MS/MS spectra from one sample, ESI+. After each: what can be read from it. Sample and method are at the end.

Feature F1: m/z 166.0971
56.0499 (7, C3H6N+), 59.0608 (13, C2H7N2+), 68.0498 (5, C4H6N+), 70.0654 (6, C4H8N+), 81.0449 (5, C4H5N2+), 82.0652 (5, C5H8N+), 83.0604 (24, C4H7N2+), 84.0444 (6, C4H6NO+), 84.0807 (4, C5H10N+), 85.0396 (5, C3H5N2O+), 85.0760 (6, C4H9N2+), 97.0760 (7, C5H9N2+), 98.0713 (6, C4H8N3+), 107.0604 (11, C6H7N2+), 109.0761 (21, C6H9N2+), 111.0917 (10, C6H11N2+), 112.0872 (4, C5H10N3+), 115.9642 (9), 117.9595 (4), 120.0808 (30), 122.0714 (13, C6H8N3+), 123.0666 (4), 123.0917 (6, C7H11N2+), 124.0870 (100, C6H10N3+), 125.0822 (96), 126.0552 (4), 126.0663 (7, C5H8N3O+), 126.1027 (9), 133.9751 (4), 138.1027 (4, C7H12N3+), 148.0869 (16, C8H10N3+), 149.0707 (6, C8H9N2O+), 149.0822 (5), 150.0657 (6, C7H8N3O+), 150.1026 (16), 166.0972 (37, C8H12N3O+ (precursor))
Interpretation: Likely formula C8H11N3O ([M+H]+, ion C8H12N3O+). Retention time: 335 s.
Structure candidates for C8H11N3O [M+H]+, most likely first: N-(2,5-dimethylpyrimidin-4-yl)acetamide, CC(=O)Nc1nc(C)ncc1C (in silico), p=0.09; CC(=O)Nc1cnc(C)nc1C (in silico), p=0.04; CC(=O)Nc1nc(C)cnc1C (in silico), p=0.04; other, p=0.83

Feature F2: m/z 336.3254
55.0546 (26, C4H7+), 57.0703 (38, C4H9+), 67.0545 (44, C5H7+), 69.0701 (63, C5H9+), 71.0857 (28, C5H11+), 79.0543 (14, C6H7+), 81.0700 (88, C6H9+), 83.0856 (62, C6H11+), 85.1012 (19, C6H13+), 89.0597 (16), 93.0698 (18, C7H9+), 95.0854 (100, C7H11+), 97.0656 (13, C6H9O+), 97.1011 (49, C7H13+), 100.0757 (16, C5H10NO+), 105.0710 (11), 107.0857 (16, C8H11+), 109.1012 (66, C8H13+), 111.0815 (11), 111.1180 (20), 114.0916 (16, C6H12NO+), 119.0859 (15, C9H11+), 121.1013 (31, C9H13+), 123.1167 (34, C9H15+), 133.1010 (21, C10H13+), 135.1170 (23, C10H15+), 137.1329 (21, C10H17+), 147.1167 (16, C11H15+), 149.1323 (17, C11H17+), 151.0985 (13), 161.1324 (18, C12H17+), 175.1504 (13), 301.2875 (32, C22H37+), 319.2993 (45, C22H39O+), 320.3025 (16), 336.3253 (18, C22H42NO+ (precursor))
Interpretation: Tentatively the lipid FA 22:2 amide (C22H41NO, [M+H]+). Retention time: 335 s.

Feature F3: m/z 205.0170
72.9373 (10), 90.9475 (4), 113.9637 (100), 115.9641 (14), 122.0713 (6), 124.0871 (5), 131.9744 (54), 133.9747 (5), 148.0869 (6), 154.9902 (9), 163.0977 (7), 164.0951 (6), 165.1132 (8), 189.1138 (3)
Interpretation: Likely iron adduct ion: FeC7H9N4+. Retention time: 336 s.

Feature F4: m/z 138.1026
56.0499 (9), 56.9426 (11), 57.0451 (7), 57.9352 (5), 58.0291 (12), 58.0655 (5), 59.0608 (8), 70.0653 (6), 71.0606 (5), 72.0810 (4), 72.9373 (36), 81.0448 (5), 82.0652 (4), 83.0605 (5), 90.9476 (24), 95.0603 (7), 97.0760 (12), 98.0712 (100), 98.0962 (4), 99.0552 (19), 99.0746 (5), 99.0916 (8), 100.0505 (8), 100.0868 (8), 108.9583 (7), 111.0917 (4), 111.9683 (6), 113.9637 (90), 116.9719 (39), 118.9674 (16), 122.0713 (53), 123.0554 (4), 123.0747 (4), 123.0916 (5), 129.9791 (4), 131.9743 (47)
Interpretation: Ion formula C7H12N3+; adduct and structure open. Much of the strong signal is not assigned to this ion. Retention time: 336 s.

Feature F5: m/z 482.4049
57.0703 (13, C4H9+), 71.0858 (14, C5H11+), 85.0760 (4), 85.1013 (9, C6H13+), 89.0597 (100), 90.0630 (5), 133.0861 (59), 134.0893 (4), 177.1122 (16), 195.1257 (4), 239.1521 (3), 283.1745 (38, C12H27O7+), 284.1777 (5), 341.3055 (3), 447.3485 (4), 465.3812 (3)
Interpretation: Likely formula C25H52O7 ([M+NH4]+, ion C25H56NO7+). Class: Organooxygen compounds. Retention time: 337 s.
Structure candidates for C25H52O7 [M+NH4]+, most likely first: CCCCCCCCCCCCCOCCOCCOCCOCCOCCOCCO, p=0.28; CCCCCCCCCCCC(C)OCCOCCOCCOCCOCCOCCO (in silico), p=0.06; other, p=0.66

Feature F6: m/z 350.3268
57.0703 (29, C4H9+), 67.0544 (6, C5H7+), 69.0701 (3), 71.0858 (29, C5H11+), 73.0286 (4), 81.0700 (9, C6H9+), 83.0855 (3), 85.1012 (18, C6H13+), 89.0597 (88), 90.0630 (5), 95.0855 (11, C7H11+), 107.0704 (5, C4H11O3+), 109.1013 (8, C8H13+), 121.1016 (3), 123.1168 (5, C9H15+), 133.0861 (17), 151.0965 (100, C6H15O4+), 152.1000 (8), 333.3004 (4, C19H41O4+), 335.2941 (13)
Interpretation: [M+NH4]+ of C19H40O4; a weak lead is 2-[2-(2-tridecoxyethoxy)ethoxy]ethanol, CCCCCCCCCCCCCOCCOCCOCCO or something close to it. Retention time: 337 s.
Structure candidates for C19H40O4 [M+NH4]+, most likely first: 2-[2-(2-tridecoxyethoxy)ethoxy]ethanol, CCCCCCCCCCCCCOCCOCCOCCO, p=0.57; 2-[2-[2-(11-methyldodecoxy)ethoxy]ethoxy]ethanol, CC(C)CCCCCCCCCCOCCOCCOCCO, p=0.07; other, p=0.36

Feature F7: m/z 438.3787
57.0703 (15, C4H9+), 71.0858 (16, C5H11+), 85.1012 (10, C6H13+), 87.0441 (16, C4H7O2+), 87.0917 (9), 89.0597 (100), 90.0631 (5), 107.0706 (3), 133.0861 (66), 134.0911 (5), 151.0966 (7, C6H15O4+), 155.0106 (4), 177.1122 (11), 195.1259 (5), 239.1266 (3), 239.1487 (61, C10H23O6+), 240.1521 (9), 325.1308 (4), 416.1886 (29), 417.1915 (7), 421.3516 (6, C23H49O6+)
Interpretation: Likely formula C23H48O6 ([M+NH4]+, ion C23H52NO6+). Retention time: 338 s.
Structure candidates for C23H48O6 [M+NH4]+, most likely first: 2-[2-[2-[2-(2-tridecoxyethoxy)ethoxy]ethoxy]ethoxy]ethanol, CCCCCCCCCCCCCOCCOCCOCCOCCOCCO, p=0.13; CCCCCCCCCCCC(C)OCCOCCOCCOCCOCCO (in silico), p=0.08; CCCCCCCC(CCCCC)OCCOCCOCCOCCOCCO, p=0.03; other, p=0.76

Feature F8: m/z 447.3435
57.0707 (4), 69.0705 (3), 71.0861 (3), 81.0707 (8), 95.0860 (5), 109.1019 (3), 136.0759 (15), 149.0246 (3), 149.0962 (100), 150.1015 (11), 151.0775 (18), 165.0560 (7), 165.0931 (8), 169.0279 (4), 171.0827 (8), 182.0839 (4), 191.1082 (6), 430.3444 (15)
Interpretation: Small ions: 136.0759 C8H10NO+, 95.0860 C7H11+, 81.0707 C6H9+. Possible markers: 136.0759 (tyrosine immonium). Formula candidates: C23H47N2O6+, score 0.13. Retention time: 338 s.

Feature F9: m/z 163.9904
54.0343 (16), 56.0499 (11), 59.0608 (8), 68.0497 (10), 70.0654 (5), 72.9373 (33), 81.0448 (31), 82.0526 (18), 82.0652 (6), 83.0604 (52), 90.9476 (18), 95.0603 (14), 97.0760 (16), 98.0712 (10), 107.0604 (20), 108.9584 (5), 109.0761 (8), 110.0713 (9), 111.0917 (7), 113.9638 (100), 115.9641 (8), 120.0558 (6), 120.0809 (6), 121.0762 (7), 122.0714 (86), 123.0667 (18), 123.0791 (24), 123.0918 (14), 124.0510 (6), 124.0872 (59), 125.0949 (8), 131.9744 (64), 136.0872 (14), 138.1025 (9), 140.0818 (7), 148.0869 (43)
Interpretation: Likely iron adduct ion: FeC5H6N3+. A better scan would help confirm this. Retention time: 339 s.

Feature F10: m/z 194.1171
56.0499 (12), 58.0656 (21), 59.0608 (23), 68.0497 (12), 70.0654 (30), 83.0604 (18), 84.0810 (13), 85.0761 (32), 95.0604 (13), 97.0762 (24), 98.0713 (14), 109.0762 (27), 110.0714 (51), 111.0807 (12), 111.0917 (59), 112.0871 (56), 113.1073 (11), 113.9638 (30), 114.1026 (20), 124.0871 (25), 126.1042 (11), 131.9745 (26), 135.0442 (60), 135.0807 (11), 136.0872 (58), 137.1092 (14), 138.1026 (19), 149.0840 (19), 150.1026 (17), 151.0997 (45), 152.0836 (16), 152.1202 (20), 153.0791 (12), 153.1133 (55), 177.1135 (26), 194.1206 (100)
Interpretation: Precursor loses C3H9N to 135.0442. Small ions: 153.1133 C7H13N4+, 135.0807 C9H11O+, 113.1073 C6H13N2+, 111.0807 C7H11O+, 85.0761 C4H9N2+, 84.0810 C5H10N+, 70.0654 C4H8N+, 68.0497 C4H6N+, 59.0608 C2H7N2+, 58.0656 C3H8N+, 56.0499 C3H6N+. Possible markers: 84.0810 (lysine or pipecolate immonium), 70.0654 (proline immonium). Retention time: 340 s.

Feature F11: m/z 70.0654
53.0028 (1), 53.0392 (1, C4H5+), 54.0343 (5, C3H4N+), 55.0185 (1), 55.0421 (3), 56.0499 (1, C3H6N+), 68.0497 (5), 70.0654 (100, C4H8N+ (precursor))
Interpretation: Likely formula C4H7N ([M+H]+, ion C4H8N+). Retention time: 341 s.
Structure candidates for C4H7N [M+H]+, most likely first: 1-Pyrroline, C1=NCCC1, p=0.15; 2-methylcyclopropan-1-imine, CC1CC1=N, p=0.04; other, p=0.81

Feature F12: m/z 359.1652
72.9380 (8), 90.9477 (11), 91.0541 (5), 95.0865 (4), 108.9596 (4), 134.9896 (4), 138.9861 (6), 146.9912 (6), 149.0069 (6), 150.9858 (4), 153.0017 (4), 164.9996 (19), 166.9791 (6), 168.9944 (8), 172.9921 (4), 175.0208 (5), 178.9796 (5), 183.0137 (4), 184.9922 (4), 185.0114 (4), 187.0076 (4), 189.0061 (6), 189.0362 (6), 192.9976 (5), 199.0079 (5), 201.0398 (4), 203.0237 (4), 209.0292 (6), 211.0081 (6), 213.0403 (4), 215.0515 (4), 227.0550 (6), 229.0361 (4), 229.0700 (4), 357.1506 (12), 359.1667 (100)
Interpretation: Likely iron adduct ion: FeC17H34NOCl+. Retention time: 341 s.

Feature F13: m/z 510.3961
57.0703 (33, C4H9+), 59.0495 (7, C3H7O+), 69.0705 (3), 71.0858 (32, C5H11+), 73.0286 (74, C3H5O2+), 85.1012 (24, C6H13+), 87.0440 (18, C4H7O2+), 89.0597 (100, C4H9O2+), 90.0638 (4), 104.1080 (5), 133.0860 (57, C6H13O3+), 134.0909 (4), 177.1123 (19, C8H17O4+), 205.1106 (5), 239.1519 (4), 283.1744 (38, C12H27O7+), 284.1827 (5), 447.3568 (5), 465.3787 (8, C25H53O7+), 510.4006 (7, C26H56NO8+ (precursor))
Interpretation: Likely formula C26H52O8 ([M+NH4]+, ion C26H56NO8+). Retention time: 343 s.
Structure candidates for C26H52O8 [M+NH4]+, most likely first: CCCCCCCCCCCCCC(=O)OCCOCCOCCOCCOCCOCCO, p=0.30; other, p=0.70

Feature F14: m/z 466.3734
57.0703 (36, C4H9+), 71.0858 (41, C5H11+), 73.0286 (64, C3H5O2+), 85.1012 (25, C6H13+), 87.0448 (4, C4H7O2+), 89.0597 (100), 90.0638 (5), 99.1177 (5, C7H15+), 133.0860 (76), 134.0909 (5), 151.0966 (8, C6H15O4+), 177.1121 (13), 195.1227 (7, C8H19O5+), 239.1262 (4), 239.1487 (83, C10H23O6+), 240.1523 (10), 267.1475 (6), 421.3517 (14, C23H49O6+), 422.3641 (6), 447.3558 (5)
Interpretation: Likely formula C24H48O7 ([M+NH4]+, ion C24H52NO7+). A better scan would help confirm this. Retention time: 344 s.
Structure candidates for C24H48O7 [M+NH4]+, most likely first: CCCCCCCCCCCCCC(=O)OCCOCCOCCOCCOCCO, p=0.06; CCCCCCCCCCCCCOCCOCCOCCOCCOCCOC=O (in silico), p=0.05; CCCCCCCCCCCCOCCOCCOCCOCCOCCOC(C)=O, p=0.03; other, p=0.86

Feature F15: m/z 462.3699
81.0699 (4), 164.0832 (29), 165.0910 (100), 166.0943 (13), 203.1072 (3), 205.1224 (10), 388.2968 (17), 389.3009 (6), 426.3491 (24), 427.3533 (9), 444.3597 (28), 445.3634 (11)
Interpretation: Precursor loses H2O to 444.3597, 2 H2O to 426.3491. Formula candidates: C25H53NO4P+, score 0.73; C27H48N3O3+, score 0.24. If right, neutral C25H52NO4P, [M+H]+. Assuming C25H53NO4P+: fragment formulas: 444.3597 C25H51NO3P+, 388.2968 C21H43NO3P+, 81.0699 C6H9+. Retention time: 344 s.

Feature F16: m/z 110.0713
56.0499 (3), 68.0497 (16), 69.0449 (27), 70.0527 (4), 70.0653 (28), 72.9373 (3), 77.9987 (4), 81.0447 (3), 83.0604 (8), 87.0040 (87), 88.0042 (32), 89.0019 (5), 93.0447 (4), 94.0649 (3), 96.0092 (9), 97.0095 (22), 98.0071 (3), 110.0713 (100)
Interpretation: Ion formula C5H8N3+; adduct and structure open. A better scan would help confirm this. Retention time: 345 s.

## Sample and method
Species: Mus musculus
Acquired on: Q-Exactive
Preparation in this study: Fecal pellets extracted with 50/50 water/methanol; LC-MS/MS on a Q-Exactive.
Material: feces
Cage: 1
Extract: 50/50 water/methanol
Time: collection 14
Dose: 8 weeks
Treatment: intermittent hypoxia (IHH)
Genotype: LDLR knockout
Medium: high-fat diet
Setting: In chamber
Latitude and longitude as deposited: 32.84 N, 117.26 W
Dataset: Mouse Fecal Metabolites
